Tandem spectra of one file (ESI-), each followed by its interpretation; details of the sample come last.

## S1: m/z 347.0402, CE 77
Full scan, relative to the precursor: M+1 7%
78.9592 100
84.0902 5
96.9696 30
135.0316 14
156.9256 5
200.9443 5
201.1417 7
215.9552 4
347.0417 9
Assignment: [M-H]- of C10H13N4O8P, probably Inosine-5'-monophosphate, O=c1nc[nH]c2c1ncn2C1OC(COP(=O)(O)O)C(O)C1O. Estimated probability 0.90. Observed at 12.0 min.
Possible structures for C10H13N4O8P [M-H]- (probability): 90% Inosine-5'-monophosphate, O=c1nc[nH]c2c1ncn2C1OC(COP(=O)(O)O)C(O)C1O; 10% other
Peaks: 78.9592: O3P- metaphosphate; 96.9696: H2O4P- dihydrogen phosphate; 135.0316: C5H3N4O-; 347.0417: C10H12N4O8P- (precursor)

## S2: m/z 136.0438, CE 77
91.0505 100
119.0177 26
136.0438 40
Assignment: Best ion formula, uncertain: C4H10NO2S-. Observed at 12.0 min.

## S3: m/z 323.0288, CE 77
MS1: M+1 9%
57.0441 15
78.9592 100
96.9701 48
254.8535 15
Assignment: [M-H]- of C9H13N2O9P; probably Uridine monophosphate, O=c1nc(O)ccn1C1OC(COP(=O)(O)O)C(O)C1O or a near isomer. Estimated probability 0.78. Observed at 12.0 min.
Possible structures for C9H13N2O9P [M-H]- (probability): 36% Uridine monophosphate, O=c1nc(O)ccn1C1OC(COP(=O)(O)O)C(O)C1O; 7% pseudouridine 5'-phosphate, O=c1[nH]cc(C2OC(COP(=O)(O)O)C(O)C2O)c(=O)[nH]1; 57% other
Peaks: 78.9592: O3P-; 96.9701: H2O4P-

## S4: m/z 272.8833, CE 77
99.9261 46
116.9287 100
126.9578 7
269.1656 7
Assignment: Likely inorganic or metal-containing ion. This scan alone may not settle the call. Estimated probability 0.78. Observed at 12.1 min.

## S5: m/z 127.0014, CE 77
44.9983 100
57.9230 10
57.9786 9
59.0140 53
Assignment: Reads as salt cluster ion (C3H4O4Na-). Estimated probability 0.97. Observed at 12.0 min.

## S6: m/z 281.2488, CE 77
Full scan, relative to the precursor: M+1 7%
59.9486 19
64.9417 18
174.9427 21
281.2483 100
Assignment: Best ion formula, uncertain: C18H33O2-. Observed at 12.0 min.

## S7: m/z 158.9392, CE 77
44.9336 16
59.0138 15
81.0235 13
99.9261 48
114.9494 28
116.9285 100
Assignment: Likely metal adduct ion. Estimated probability 0.82. Observed at 12.1 min.

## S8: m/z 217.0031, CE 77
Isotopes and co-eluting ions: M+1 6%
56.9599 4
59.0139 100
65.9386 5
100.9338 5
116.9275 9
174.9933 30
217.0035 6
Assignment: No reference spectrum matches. Formula: undetermined. Neutral losses: C2H2O to 174.9933. Observed at 12.1 min.

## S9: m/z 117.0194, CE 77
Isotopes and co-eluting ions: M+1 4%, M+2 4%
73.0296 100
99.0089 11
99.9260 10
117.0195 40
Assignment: [M-H]- of C4H6O4; best candidate, uncertain: Succinic acid, O=C(O)CCC(=O)O. Estimated probability 0.60. Observed at 12.1 min.
Possible structures for C4H6O4 [M-H]- (probability): 60% Succinic acid, O=C(O)CCC(=O)O; 40% other
Peaks: 73.0296: C3H5O2- loss of CO2; 99.0089: C4H3O3- loss of H2O; 117.0195: C4H5O4- (precursor)

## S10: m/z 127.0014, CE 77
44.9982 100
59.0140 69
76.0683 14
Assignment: Reads as salt cluster ion (C3H4O4Na-). This scan alone may not settle the call. Estimated probability 0.95. Observed at 12.0 min.

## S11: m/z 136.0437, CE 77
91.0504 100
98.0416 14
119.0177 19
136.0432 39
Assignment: Best ion formula, uncertain: C4H10NO2S-. This scan alone may not settle the call. Observed at 12.1 min.

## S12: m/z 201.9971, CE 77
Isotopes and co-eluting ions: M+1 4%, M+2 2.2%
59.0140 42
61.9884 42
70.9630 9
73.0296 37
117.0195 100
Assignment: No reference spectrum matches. Formula: undetermined. Observed at 12.1 min.

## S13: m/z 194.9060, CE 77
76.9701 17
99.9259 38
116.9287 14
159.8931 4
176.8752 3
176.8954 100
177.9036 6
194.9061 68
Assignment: Likely inorganic or metal-containing ion. Estimated probability 0.80. Observed at 12.1 min.

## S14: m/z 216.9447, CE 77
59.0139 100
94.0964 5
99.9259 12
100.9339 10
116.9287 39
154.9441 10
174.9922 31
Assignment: Likely inorganic or metal-containing ion. This scan alone may not settle the call. Estimated probability 0.78. The spectrum may be mixed. Observed at 12.1 min.

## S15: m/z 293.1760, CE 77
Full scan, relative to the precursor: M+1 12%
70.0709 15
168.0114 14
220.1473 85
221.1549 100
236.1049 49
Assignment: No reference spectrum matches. Candidate ion formulas, none certain: C17H25O4- 0.89. Observed at 12.0 min.

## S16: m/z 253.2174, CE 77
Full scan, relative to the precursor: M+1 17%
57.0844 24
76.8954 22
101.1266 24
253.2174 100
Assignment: Best ion formula, uncertain: C16H29O2-. Observed at 12.1 min.

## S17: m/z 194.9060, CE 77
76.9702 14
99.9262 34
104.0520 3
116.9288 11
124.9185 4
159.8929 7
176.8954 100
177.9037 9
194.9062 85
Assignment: Likely inorganic or metal-containing ion. Estimated probability 0.80. Observed at 12.0 min.

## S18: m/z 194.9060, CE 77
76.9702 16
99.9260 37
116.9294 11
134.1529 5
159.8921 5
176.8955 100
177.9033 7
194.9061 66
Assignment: Likely inorganic or metal-containing ion. Estimated probability 0.80. Observed at 12.0 min.

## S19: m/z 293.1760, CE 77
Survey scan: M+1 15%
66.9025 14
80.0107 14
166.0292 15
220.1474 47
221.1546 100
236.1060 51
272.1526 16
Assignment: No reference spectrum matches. Candidate ion formulas, none certain: C17H25O4- 0.85. Observed at 12.0 min.

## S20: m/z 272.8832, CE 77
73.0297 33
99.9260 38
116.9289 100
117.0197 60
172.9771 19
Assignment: Likely inorganic or metal-containing ion. Estimated probability 0.80. The spectrum may be mixed. Observed at 12.0 min.

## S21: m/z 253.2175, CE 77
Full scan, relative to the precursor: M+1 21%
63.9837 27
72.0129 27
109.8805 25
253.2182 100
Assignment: Best ion formula, uncertain: C16H29O2-. Observed at 12.0 min.

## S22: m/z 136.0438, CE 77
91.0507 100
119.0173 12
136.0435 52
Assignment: Best ion formula, uncertain: C4H10NO2S-. Observed at 12.0 min.

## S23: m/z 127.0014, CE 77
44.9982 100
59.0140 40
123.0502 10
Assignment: Reads as salt cluster ion (C3H4O4Na-). This scan alone may not settle the call. Estimated probability 0.95. Observed at 12.1 min.

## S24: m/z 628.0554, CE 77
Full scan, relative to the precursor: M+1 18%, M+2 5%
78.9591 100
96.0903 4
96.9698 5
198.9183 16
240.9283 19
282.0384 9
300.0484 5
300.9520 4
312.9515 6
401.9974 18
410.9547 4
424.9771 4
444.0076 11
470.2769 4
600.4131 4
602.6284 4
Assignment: Likely inorganic or metal-containing ion. Estimated probability 0.80. Observed at 12.0 min.

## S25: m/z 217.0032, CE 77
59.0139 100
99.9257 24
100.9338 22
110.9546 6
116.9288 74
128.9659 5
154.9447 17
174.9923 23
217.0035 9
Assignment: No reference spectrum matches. Formula: undetermined. The spectrum may be mixed. Observed at 12.0 min.

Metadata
Source: Escherichia coli
Mass spectrometer: Thermo Orbitrap Exploris 240
Strain: clinical isolate
Time: 0 h
Dose: 4x MIC
Material: bacterial cell pellet
Dataset: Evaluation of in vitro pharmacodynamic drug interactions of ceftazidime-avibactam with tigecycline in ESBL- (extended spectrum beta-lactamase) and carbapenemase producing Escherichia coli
